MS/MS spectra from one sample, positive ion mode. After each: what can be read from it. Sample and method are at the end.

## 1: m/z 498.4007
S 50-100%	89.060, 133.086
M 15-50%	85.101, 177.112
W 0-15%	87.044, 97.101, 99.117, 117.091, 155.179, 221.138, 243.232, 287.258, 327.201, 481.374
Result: Tentatively CCCCCCCCCCCOCCOCCOCCOCCOCCOCCOCCO or a related isomer (C25H52O8, [M+NH4]+). Likely class: Organooxygen compounds. tR 10.6 min.
Assigned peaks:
85.101 C6H13+
87.044 C4H7O2+
89.060 C4H9O2+
97.101 C7H13+
99.117 C7H15+
117.091 C6H13O2+
133.086 C6H13O3+
177.112 C8H17O4+
243.232 C15H31O2+
327.201 C14H31O8+
481.374 C25H53O8+ loss of NH3
Chance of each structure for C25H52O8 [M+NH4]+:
CCCCCCCCCCCOCCOCCOCCOCCOCCOCCOCCO, p=0.55
something else, p=0.45

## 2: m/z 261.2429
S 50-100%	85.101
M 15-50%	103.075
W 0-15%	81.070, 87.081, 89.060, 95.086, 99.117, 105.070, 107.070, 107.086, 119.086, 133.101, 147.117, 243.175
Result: Likely formula C15H32O3 ([M+H]+, ion C15H33O3+). tR 10.7 min.
Assigned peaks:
81.070 C6H9+
85.101 C6H13+
87.081 C5H11O+
95.086 C7H11+
99.117 C7H15+
103.075 C5H11O2+
107.070 C4H11O3+
107.086 C8H11+
Chance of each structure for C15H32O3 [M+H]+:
CCCCCCCCCCOCCOCC(C)O (in silico), p=0.12
something else, p=0.88

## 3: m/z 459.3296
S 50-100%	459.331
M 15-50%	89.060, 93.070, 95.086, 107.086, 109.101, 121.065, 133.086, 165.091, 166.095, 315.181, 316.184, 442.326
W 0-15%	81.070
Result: Likely formula C23H48O7 ([M+Na]+, ion C23H48NaO7+). Another ion of the same compound would help confirm this. tR 10.7 min.
Assigned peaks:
81.070 C6H9+
89.060 C4H9O2+
93.070 C7H9+
95.086 C7H11+
107.086 C8H11+
109.101 C8H13+
121.065 C8H9O+
133.086 C6H13O3+
165.091 C10H13O2+
459.331 precursor

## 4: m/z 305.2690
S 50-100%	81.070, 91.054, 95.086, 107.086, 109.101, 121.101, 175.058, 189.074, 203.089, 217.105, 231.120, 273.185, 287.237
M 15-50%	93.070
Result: Likely formula C17H36O4 ([M+H]+, ion C17H37O4+). tR 10.7 min.

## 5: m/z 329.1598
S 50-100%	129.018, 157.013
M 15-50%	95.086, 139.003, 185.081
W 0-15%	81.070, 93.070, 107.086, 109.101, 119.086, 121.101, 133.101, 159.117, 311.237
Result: Likely formula C16H24O7 ([M+H]+, ion C16H25O7+). tR 10.8 min.
Assigned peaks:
81.070 C6H9+
93.070 C7H9+
95.086 C7H11+
107.086 C8H11+
109.101 C8H13+
119.086 C9H11+
121.101 C9H13+
129.018 C5H5O4+
133.101 C10H13+
157.013 C6H5O5+
159.117 C12H15+
185.081 C9H13O4+

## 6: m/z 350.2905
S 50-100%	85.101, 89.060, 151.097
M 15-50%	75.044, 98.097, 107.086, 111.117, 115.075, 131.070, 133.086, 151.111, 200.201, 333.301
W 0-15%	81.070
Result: Ion formula probably C18H40NO5+. tR 10.9 min.
Assigned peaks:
75.044 C3H7O2+
81.070 C6H9+
85.101 C6H13+
107.086 C8H11+
111.117 C8H15+
115.075 C6H11O2+
131.070 C6H11O3+
151.097 C6H15O4+
151.111 C10H15O+
200.201 C12H26NO+

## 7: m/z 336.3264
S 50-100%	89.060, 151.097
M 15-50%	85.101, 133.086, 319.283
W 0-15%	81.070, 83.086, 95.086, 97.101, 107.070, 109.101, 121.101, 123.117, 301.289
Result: Ion formula probably C22H42NO+. This scan alone may not settle the call. Some main peaks are unassigned, so the spectrum may be mixed. tR 11.0 min.

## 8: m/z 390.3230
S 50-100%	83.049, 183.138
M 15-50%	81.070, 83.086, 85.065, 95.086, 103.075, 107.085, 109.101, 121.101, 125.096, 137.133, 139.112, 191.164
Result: Ion formula probably C21H44NO5+. Another ion of the same compound would help confirm this. tR 11.2 min.
Assigned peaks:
81.070 C6H9+
83.049 C5H7O+
83.086 C6H11+
85.065 C5H9O+
95.086 C7H11+
103.075 C5H11O2+
107.085 C8H11+
109.101 C8H13+
121.101 C9H13+
125.096 C8H13O+
137.133 C10H17+
139.112 C9H15O+
183.138 C11H19O2+
191.164 C10H23O3+

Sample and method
Source given for the study: environmental samples
Instrument: Q Exactive
Preparation in this study: DOM extracted from seawater by solid-phase extraction (PPL cartridges); analysed by LC-MS on a Q Exactive.
Setting: coral reef
Extract: solid-phase extraction (PPL)
Material: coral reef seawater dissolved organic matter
Method: Q Exactive LC-MS
Study: DOM - Curacao Coral Reef
